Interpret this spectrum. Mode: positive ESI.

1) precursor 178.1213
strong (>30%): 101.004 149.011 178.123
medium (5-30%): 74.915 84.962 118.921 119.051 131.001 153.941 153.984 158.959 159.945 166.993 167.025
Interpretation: Ion formula probably C11H16NO+. This scan alone may not settle the call. Eluted at 92 s.

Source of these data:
Sample origin: Mus musculus
Acquired on: Bruker impact HD (Q-TOF)
Study design: Untargeted metabolomics of maternal and fetal samples from mice at embryonic day 15.5 in a maternal immune stimulation (MIA) pregnancy model.
Time: embryonic day 15.5
Dataset: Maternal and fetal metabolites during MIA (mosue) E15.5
